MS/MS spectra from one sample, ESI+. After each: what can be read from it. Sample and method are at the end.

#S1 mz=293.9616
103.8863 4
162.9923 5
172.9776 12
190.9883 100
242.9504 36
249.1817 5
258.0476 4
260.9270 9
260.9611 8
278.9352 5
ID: Reads as inorganic or metal-containing ion. RT 94 s.

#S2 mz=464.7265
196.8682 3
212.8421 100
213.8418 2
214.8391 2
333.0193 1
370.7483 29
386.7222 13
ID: Reads as inorganic or metal-containing ion. RT 96 s.

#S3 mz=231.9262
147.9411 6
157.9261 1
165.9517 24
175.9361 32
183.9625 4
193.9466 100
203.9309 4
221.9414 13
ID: Reads as inorganic or metal-containing ion. RT 91 s.

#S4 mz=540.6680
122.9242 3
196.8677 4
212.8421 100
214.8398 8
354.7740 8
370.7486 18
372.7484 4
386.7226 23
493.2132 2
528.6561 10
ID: Reads as inorganic or metal-containing ion. RT 95 s.

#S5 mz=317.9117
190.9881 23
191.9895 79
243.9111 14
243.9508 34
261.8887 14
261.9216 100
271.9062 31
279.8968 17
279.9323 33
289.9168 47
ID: Reads as inorganic or metal-containing ion. RT 92 s.

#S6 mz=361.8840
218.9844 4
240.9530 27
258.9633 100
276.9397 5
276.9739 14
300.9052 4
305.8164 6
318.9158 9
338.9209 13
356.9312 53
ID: Reads as inorganic or metal-containing ion. RT 93 s.

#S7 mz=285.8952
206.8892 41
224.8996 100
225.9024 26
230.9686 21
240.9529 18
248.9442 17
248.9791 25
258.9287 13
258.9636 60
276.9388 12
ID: Reads as inorganic or metal-containing ion. RT 92 s.

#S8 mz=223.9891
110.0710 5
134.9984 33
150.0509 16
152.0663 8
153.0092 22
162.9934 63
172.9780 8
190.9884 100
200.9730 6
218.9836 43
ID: Likely calcium adduct ion: CaC10H4N2O2+. RT 94 s.

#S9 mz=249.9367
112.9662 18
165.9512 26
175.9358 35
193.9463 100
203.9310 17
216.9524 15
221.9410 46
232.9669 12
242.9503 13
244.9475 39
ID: Reads as inorganic or metal-containing ion. RT 92 s.

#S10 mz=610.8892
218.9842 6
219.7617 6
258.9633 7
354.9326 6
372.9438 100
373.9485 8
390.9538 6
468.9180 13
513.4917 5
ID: Reads as inorganic or metal-containing ion. RT 92 s.

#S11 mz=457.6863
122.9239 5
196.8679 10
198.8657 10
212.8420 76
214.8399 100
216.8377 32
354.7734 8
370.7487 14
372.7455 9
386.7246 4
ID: Reads as inorganic or metal-containing ion. RT 96 s.

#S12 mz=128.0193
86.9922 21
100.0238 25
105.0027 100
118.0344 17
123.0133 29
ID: Likely magnesium adduct ion: MgC3H6NO3+. A better scan would help confirm this. RT 94 s.

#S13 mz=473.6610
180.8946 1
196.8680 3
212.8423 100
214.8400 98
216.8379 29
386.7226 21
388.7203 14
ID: Reads as inorganic or metal-containing ion. RT 96 s.

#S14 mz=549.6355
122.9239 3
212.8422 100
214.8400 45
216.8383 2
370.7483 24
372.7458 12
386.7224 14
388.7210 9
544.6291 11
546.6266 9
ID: Reads as inorganic or metal-containing ion. RT 96 s.

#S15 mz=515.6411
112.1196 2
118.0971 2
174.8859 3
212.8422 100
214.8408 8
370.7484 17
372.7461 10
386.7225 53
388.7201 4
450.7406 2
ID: Reads as inorganic or metal-containing ion. RT 96 s.

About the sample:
Acquired on: Orbitrap Fusion
Method: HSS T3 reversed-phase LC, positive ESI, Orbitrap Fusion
Run type: pooled QC
Data set: Sorghum Root Metabolomics
Tags: Sorghum, root, plant
Repository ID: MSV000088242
